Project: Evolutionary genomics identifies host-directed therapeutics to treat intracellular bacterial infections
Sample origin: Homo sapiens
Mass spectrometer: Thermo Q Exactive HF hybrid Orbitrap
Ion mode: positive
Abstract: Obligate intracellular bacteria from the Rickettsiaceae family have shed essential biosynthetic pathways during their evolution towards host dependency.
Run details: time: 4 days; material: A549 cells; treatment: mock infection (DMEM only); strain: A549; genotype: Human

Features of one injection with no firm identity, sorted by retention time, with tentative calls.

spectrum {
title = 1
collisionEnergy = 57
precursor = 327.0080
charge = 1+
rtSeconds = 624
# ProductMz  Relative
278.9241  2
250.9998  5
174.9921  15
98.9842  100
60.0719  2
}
Best ion formula, uncertain: C9H19Cl3O4P+.
Structure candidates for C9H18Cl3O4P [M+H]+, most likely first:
  Tris(2-chloropropyl) phosphate, CC(Cl)COP(=O)(OCC(C)Cl)OCC(C)Cl 0.39
  Tris(1-chloro-2-propyl)phosphate, CC(CCl)OP(=O)(OC(C)CCl)OC(C)CCl 0.17
  bis(1-chloropropan-2-yl) 2-chloropropyl phosphate, CC(Cl)COP(=O)(OC(C)CCl)OC(C)CCl 0.06
  1-chloropropan-2-yl bis(2-chloropropyl) phosphate, CC(Cl)COP(=O)(OCC(C)Cl)OC(C)CCl 0.04
  Tris(3-chloropropyl) phosphate, O=P(OCCCCl)(OCCCCl)OCCCCl 0.04
  none of these 0.30

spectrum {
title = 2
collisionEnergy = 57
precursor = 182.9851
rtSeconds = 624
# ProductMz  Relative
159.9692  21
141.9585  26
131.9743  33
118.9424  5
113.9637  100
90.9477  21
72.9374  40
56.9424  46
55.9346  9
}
Likely inorganic or metal-containing ion.

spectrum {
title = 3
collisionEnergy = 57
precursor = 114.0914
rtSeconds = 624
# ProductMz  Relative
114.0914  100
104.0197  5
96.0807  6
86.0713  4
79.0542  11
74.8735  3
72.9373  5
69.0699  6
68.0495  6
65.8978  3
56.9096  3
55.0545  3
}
C6H12NO+; most likely C6H11NO as [M+H]+. No structure assigned.
Structure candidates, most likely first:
  Caprolactam, OC1=NCCCCC1 as [M+H]+ 0.30
  Leucine, CC(C)CC(N)C(=O)O as [M+H-H2O]+ 0.03
  none of these 0.67
Peak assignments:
  55.0545 = C4H7+ (loss of C2H5NO)
  68.0495 = C4H6N+ (loss of C2H6O)
  69.0699 = C5H9+ (loss of CH3NO)
  79.0542 = C6H7+ (loss of H2O + NH3)
  96.0807 = C6H10N+ (loss of H2O)
  114.0914 = precursor

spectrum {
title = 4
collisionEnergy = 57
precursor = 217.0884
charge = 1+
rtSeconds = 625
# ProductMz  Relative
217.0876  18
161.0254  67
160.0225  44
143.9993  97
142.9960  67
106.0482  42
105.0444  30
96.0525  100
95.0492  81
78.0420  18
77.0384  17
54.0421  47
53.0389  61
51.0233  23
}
Likely magnesium adduct ion: MgC4H16N3O4Na+.

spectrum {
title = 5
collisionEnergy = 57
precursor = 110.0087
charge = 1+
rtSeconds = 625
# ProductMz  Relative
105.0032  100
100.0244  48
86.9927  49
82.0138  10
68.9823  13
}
Likely magnesium adduct ion: MgC3H4NO2+.

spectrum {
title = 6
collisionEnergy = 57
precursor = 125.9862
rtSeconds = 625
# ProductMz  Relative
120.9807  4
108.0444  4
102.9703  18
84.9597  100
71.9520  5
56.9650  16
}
Likely calcium adduct ion: CaC3H4NO2+.

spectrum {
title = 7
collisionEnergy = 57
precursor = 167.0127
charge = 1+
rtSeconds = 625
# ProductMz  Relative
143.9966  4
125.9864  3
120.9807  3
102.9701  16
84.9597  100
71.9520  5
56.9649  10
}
Likely inorganic or metal-containing ion.

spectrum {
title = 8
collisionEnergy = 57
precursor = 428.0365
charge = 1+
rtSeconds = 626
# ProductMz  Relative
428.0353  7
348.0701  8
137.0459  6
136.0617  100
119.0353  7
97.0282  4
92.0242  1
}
[M+H]+ of C10H15N5O10P2; best candidate, uncertain: Adenosine 5'-diphosphate, Nc1ncnc2c1ncn2C1OC(COP(=O)(O)OP(=O)(O)O)C(O)C1O. Likely class: Purine nucleotides.
Structure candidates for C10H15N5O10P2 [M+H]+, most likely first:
  Adenosine 5'-diphosphate, Nc1ncnc2c1ncn2C1OC(COP(=O)(O)OP(=O)(O)O)C(O)C1O 0.69
  Adenosine 3',5'-diphosphate, Nc1ncnc2c1ncn2C1OC(COP(=O)(O)O)C(OP(=O)(O)O)C1O 0.05
  none of these 0.26
Peak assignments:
  97.0282 = C5H5O2+
  119.0353 = C5H3N4+
  136.0617 = C5H6N5+
  137.0459 = C5H5N4O+
  348.0701 = C10H15N5O7P+ (loss of HPO3)
  428.0353 = precursor

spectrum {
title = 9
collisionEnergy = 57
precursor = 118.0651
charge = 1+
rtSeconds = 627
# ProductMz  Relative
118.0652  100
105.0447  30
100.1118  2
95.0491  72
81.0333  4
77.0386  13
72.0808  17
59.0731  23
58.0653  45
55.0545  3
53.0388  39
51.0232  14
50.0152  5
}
Composition C8H8N+; not identified further.

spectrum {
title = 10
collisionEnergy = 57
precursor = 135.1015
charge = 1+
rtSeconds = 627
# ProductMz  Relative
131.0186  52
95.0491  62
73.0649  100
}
C6H15O3+; most likely C6H14O3 as [M+H]+. No structure assigned.

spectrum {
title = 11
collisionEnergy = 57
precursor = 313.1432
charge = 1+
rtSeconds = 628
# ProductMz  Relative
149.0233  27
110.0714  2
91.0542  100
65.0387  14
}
[M+H]+ of C19H20O4; probably Benzyl butyl phthalate, CCCCOC(=O)c1ccccc1C(=O)OCc1ccccc1 or a near isomer.
Structure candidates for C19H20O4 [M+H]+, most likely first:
  Benzyl butyl phthalate, CCCCOC(=O)c1ccccc1C(=O)OCc1ccccc1 0.85
  none of these 0.15
Peak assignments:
  65.0387 = C5H5+
  91.0542 = C7H7+
  149.0233 = C8H5O3+ (loss of C11H16O)

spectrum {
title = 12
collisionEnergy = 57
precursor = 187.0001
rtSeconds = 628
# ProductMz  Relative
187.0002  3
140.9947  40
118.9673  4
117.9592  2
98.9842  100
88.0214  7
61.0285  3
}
[M+H]+ of C3H7O7P, probably 3-phosphoglyceric acid, O=C(O)C(O)COP(=O)(O)O. Likely class: Organooxygen compounds.
Structure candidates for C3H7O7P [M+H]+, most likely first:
  3-phosphoglyceric acid, O=C(O)C(O)COP(=O)(O)O 0.72
  2-phosphoglyceric acid, O=C(O)C(CO)OP(=O)(O)O 0.07
  none of these 0.21
Peak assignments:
  98.9842 = H4O4P+ (loss of C3H4O3)
  140.9947 = C2H6O5P+ (loss of CH2O2)
  187.0002 = precursor

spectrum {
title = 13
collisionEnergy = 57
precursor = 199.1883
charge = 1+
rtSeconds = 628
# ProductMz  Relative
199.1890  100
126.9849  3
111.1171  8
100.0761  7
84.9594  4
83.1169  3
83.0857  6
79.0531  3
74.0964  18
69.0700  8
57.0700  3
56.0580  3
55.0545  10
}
Best ion formula, uncertain: C12H24NO+. What was isolated is the M+1 isotope of that ion.

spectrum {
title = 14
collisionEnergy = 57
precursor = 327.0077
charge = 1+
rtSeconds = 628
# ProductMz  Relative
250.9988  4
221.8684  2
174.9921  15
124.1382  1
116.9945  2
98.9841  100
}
Best ion formula, uncertain: C9H19Cl3O4P+. Likely class: Organic phosphoric acids and derivatives.
Structure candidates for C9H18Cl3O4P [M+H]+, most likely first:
  Tris(1-chloro-2-propyl)phosphate, CC(CCl)OP(=O)(OC(C)CCl)OC(C)CCl 0.30
  Tris(2-chloropropyl) phosphate, CC(Cl)COP(=O)(OCC(C)Cl)OCC(C)Cl 0.04
  none of these 0.66

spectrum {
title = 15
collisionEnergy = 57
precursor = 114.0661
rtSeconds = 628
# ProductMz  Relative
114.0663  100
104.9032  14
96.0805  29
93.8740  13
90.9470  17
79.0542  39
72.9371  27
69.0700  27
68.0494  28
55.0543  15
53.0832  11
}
Composition C4H8N3O+; not identified further. The spectrum may be mixed.

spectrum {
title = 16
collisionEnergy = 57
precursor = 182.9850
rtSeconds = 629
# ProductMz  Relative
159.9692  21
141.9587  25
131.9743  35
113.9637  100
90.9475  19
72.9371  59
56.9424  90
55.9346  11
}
Likely inorganic or metal-containing ion.

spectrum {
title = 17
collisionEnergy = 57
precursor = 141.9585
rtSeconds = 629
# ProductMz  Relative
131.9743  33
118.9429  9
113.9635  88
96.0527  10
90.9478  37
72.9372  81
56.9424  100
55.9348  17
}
Likely inorganic or metal-containing ion.

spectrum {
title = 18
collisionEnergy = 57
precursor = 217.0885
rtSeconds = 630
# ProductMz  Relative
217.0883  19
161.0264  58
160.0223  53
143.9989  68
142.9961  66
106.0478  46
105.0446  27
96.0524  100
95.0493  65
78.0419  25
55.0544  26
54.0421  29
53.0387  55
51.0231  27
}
Likely magnesium adduct ion: MgC4H16N3O4Na+.

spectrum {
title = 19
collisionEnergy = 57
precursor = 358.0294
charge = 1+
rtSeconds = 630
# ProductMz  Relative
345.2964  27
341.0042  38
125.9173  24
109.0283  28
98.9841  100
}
Best ion formula, uncertain: C6H18NO12P2+.
Structure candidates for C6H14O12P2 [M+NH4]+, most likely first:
  Glucose-1,6-diphosphate, O=P(O)(O)OCC1OC(OP(=O)(O)O)C(O)C(O)C1O 0.38
  none of these 0.62
Peak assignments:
  98.9841 = H4O4P+
  109.0283 = C6H5O2+
  341.0042 = C6H15O12P2+ (loss of NH3)

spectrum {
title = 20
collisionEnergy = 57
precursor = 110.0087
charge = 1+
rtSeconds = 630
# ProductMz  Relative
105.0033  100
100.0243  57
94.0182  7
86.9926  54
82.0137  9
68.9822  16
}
Likely magnesium adduct ion: MgC3H4NO2+.

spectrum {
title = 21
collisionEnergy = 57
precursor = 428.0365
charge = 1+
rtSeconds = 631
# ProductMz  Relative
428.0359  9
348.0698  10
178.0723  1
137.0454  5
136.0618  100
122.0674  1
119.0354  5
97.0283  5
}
[M+H]+ of C10H15N5O10P2; best candidate, uncertain: Adenosine 5'-diphosphate, Nc1ncnc2c1ncn2C1OC(COP(=O)(O)OP(=O)(O)O)C(O)C1O. Likely class: Purine nucleotides.
Structure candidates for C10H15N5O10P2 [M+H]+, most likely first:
  Adenosine 5'-diphosphate, Nc1ncnc2c1ncn2C1OC(COP(=O)(O)OP(=O)(O)O)C(O)C1O 0.69
  Adenosine 3',5'-diphosphate, Nc1ncnc2c1ncn2C1OC(COP(=O)(O)O)C(OP(=O)(O)O)C1O 0.05
  none of these 0.26
Peak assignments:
  97.0283 = C5H5O2+
  119.0354 = C5H3N4+
  136.0618 = C5H6N5+
  348.0698 = C10H15N5O7P+ (loss of HPO3)
  428.0359 = precursor

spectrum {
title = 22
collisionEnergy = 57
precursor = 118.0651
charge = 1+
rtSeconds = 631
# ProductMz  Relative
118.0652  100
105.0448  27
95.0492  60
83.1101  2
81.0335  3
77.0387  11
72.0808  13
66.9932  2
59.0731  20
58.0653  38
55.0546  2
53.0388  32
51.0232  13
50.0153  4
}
Composition C8H8N+; not identified further.

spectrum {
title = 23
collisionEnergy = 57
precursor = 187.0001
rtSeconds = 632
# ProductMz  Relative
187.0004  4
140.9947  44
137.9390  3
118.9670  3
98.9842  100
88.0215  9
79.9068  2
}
[M+H]+ of C3H7O7P, probably 3-phosphoglyceric acid, O=C(O)C(O)COP(=O)(O)O. Likely class: Organooxygen compounds.
Structure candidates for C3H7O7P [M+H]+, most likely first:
  3-phosphoglyceric acid, O=C(O)C(O)COP(=O)(O)O 0.72
  2-phosphoglyceric acid, O=C(O)C(CO)OP(=O)(O)O 0.07
  none of these 0.21
Peak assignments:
  98.9842 = H4O4P+ (loss of C3H4O3)
  140.9947 = C2H6O5P+ (loss of CH2O2)
  187.0004 = precursor

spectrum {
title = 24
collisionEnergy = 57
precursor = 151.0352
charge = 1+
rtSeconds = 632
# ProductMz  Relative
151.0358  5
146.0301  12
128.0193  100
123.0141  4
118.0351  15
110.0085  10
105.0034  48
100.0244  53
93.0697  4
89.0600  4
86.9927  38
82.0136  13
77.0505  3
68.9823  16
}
Likely magnesium adduct ion: MgC5H7N2O2+.

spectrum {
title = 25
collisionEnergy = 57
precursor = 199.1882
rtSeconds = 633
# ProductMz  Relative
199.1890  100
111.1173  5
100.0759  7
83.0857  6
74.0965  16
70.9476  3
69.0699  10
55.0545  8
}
By mass alone: 74.0965 C4H12N+. No formula scored well. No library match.

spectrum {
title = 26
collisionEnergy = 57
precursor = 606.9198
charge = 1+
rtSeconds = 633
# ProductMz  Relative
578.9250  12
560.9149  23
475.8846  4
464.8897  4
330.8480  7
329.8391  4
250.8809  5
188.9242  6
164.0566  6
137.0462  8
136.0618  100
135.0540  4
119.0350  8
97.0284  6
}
Mass differences fit CO to 578.9250, CH2O2 to 560.9149. By mass alone: 164.0566 C6H6N5O+, 137.0462 C5H5N4O+, 136.0618 C5H6N5+, 119.0350 C5H3N4+, 97.0284 C5H5O2+. Often a marker: 136.0618 (protonated adenine); isomers are possible. No formula scored well. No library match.

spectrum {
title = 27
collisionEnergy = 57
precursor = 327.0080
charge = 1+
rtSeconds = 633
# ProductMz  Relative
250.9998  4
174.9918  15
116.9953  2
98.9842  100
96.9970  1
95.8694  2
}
Best ion formula, uncertain: C9H19Cl3O4P+. Likely class: Organic phosphoric acids and derivatives.
Structure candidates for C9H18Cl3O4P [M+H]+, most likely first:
  Tris(1-chloro-2-propyl)phosphate, CC(CCl)OP(=O)(OC(C)CCl)OC(C)CCl 0.30
  Tris(2-chloropropyl) phosphate, CC(Cl)COP(=O)(OCC(C)Cl)OCC(C)Cl 0.04
  none of these 0.66

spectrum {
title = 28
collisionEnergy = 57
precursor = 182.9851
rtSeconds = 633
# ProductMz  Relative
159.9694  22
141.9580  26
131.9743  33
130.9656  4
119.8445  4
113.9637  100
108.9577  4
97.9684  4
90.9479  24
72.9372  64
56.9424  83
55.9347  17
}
Likely inorganic or metal-containing ion.

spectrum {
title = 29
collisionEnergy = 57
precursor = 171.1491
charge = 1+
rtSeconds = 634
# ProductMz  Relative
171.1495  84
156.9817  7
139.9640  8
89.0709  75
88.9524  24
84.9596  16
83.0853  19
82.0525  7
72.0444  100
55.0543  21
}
[M+H]+ of C9H18N2O; best candidate, uncertain: 3-Cyclohexyl-1,1-dimethylurea, CN(C)C(=O)NC1CCCCC1.
Structure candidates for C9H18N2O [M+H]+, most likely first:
  3-Cyclohexyl-1,1-dimethylurea, CN(C)C(=O)NC1CCCCC1 0.55
  none of these 0.45
Peak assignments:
  55.0543 = C4H7+ (loss of C5H12N2O)
  72.0444 = C3H6NO+ (loss of C6H13N)
  83.0853 = C6H11+ (loss of C3H8N2O)
  89.0709 = C3H9N2O+ (loss of C6H10)
  171.1495 = precursor
